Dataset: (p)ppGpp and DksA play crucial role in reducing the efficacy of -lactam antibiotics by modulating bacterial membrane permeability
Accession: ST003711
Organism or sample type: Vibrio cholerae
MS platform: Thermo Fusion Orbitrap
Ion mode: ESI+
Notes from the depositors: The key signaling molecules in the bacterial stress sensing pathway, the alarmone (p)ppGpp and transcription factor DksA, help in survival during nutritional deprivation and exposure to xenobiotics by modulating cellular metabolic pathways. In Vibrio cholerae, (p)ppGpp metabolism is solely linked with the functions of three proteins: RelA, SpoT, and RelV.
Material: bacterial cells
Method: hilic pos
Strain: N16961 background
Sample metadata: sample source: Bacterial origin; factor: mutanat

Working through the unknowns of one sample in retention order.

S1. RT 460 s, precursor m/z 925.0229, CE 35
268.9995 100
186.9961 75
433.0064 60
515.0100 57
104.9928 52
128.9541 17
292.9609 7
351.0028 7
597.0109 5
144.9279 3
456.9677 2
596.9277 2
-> Probably not a sample metabolite as such: salt cluster ion, C22H33O22Na12+.

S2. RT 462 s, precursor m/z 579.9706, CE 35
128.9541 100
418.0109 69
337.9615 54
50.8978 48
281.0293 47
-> Likely inorganic or metal-containing ion. The spectrum may be mixed.

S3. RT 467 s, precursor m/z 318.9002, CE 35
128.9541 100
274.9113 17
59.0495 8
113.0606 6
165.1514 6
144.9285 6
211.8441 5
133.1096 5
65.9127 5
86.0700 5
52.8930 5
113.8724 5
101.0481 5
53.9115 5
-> Likely inorganic or metal-containing ion.

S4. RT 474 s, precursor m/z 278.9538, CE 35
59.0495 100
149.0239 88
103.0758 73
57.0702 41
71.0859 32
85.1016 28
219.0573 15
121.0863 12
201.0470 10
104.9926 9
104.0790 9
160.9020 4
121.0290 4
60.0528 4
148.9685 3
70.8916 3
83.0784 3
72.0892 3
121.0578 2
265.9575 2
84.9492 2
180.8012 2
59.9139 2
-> No formula scored well. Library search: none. The spectrum may be mixed.

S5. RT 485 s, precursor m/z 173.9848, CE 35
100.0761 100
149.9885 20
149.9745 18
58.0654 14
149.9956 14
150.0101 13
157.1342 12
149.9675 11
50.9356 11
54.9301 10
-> No formula scored well. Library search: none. The spectrum may be mixed.

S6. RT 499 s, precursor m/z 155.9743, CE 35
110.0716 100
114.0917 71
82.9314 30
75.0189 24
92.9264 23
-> No formula scored well. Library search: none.

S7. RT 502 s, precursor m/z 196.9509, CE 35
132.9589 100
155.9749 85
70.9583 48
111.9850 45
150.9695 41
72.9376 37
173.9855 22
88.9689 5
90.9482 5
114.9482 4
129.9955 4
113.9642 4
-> Likely inorganic or metal-containing ion. The spectrum may be mixed.

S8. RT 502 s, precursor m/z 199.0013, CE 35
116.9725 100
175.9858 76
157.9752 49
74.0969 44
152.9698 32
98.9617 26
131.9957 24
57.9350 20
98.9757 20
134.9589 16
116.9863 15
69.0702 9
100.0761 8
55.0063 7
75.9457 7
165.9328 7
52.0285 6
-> Likely inorganic or metal-containing ion. The spectrum may be mixed.
